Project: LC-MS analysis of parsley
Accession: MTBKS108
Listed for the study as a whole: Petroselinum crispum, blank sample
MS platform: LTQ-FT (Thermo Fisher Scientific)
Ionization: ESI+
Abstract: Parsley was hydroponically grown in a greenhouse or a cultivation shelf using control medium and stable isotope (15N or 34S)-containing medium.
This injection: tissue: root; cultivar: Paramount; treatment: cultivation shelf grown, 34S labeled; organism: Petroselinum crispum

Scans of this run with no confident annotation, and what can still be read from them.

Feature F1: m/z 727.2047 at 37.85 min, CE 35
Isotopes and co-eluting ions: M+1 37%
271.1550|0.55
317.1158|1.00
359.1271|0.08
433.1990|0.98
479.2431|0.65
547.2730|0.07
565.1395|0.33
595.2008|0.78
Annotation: Tentative formulas, best first: C24H43N2O21S+ (score 0.15, explains 94%). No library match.

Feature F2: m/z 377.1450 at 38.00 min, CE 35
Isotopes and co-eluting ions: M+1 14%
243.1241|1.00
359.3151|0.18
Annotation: Tentatively Riboflavin, Cc1cc2nc3c(=O)[nH]c(=O)nc-3n(CC(O)C(O)C(O)CO)c2cc1C (C17H20N4O6, [M+H]+).
Peak assignments: 243.1241 = C13H15N4O+

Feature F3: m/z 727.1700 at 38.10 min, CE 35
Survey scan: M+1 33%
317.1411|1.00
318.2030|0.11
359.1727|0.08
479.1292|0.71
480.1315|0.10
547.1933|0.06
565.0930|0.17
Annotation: Tentative formulas, best first: C25H36N4O19P+ (score 0.14, explains 90%). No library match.

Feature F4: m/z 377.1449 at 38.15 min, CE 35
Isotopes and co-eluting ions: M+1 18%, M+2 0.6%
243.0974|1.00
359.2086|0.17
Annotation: Likely Riboflavin, Cc1cc2nc3c(=O)[nH]c(=O)nc-3n(CC(O)C(O)C(O)CO)c2cc1C (C17H20N4O6, [M+H]+).
Peak assignments: 243.0974 = C10H15N2O5+

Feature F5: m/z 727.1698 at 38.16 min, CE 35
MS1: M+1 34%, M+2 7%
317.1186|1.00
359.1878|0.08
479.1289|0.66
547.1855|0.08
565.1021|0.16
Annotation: Tentative formulas, best first: C25H36N4O19P+ (score 0.20, explains 90%). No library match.

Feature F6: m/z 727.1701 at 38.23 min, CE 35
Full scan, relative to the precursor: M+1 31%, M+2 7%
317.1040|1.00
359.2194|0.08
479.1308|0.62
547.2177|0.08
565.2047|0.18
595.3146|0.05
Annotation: Tentative formulas, best first: C25H36N4O19P+ (score 0.12, explains 85%). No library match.

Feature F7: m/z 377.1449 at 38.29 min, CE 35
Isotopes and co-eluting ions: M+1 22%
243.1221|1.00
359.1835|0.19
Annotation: Tentative formulas, best first: C16H25O10+ (score 0.27, explains 57%). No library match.

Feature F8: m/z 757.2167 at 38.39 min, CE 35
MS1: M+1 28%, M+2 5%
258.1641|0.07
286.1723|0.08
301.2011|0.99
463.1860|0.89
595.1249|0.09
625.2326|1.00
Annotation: Tentative formulas, best first: C38H37N4O11S+ (score 0.12, explains 78%). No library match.

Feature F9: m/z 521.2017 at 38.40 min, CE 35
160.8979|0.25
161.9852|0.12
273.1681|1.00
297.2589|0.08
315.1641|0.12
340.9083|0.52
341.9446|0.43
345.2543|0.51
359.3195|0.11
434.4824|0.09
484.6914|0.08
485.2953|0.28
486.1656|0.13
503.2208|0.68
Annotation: Formula: undetermined. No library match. The spectrum may be mixed.

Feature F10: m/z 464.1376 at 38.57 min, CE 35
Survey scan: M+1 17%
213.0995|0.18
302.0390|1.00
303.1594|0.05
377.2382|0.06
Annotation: Tentative formulas, best first: C22H26NO8S+ (score 0.69, explains 69%). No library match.

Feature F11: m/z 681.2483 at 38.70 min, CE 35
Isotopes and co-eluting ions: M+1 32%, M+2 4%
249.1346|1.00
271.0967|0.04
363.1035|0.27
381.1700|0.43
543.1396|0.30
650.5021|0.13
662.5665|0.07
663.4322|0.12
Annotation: Tentative formulas, best first: C26H41N4O17+ (score 0.12, explains 62%). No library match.

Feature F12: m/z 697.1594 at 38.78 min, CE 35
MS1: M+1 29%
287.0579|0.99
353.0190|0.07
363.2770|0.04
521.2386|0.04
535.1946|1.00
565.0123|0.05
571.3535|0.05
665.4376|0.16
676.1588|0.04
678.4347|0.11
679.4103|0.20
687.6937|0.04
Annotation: Best ion formula, uncertain: C30H33O19+. Much of the strong signal is not assigned to this ion.

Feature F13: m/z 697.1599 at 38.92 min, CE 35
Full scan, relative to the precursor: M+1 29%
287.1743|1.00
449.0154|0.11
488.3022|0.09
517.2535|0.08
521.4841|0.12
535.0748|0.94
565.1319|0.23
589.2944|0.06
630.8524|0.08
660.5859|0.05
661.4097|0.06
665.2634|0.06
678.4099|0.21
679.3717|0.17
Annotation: Tentative formulas, best first: C24H34N4O18P+ (score 0.10, explains 48%). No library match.

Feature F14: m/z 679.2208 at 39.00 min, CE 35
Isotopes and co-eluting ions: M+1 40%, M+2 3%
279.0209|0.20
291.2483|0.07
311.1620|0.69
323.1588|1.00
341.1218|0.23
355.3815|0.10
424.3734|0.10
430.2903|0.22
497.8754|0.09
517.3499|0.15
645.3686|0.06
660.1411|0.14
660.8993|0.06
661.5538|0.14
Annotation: Best ion formula, uncertain: C30H40NaO16+.

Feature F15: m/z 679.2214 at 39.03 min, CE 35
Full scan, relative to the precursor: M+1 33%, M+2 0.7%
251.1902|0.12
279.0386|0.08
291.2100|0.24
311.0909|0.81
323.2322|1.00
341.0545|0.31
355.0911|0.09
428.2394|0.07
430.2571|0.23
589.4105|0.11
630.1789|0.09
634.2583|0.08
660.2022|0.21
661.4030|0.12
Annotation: Best ion formula, uncertain: C30H40NaO16+. This scan alone may not settle the call.
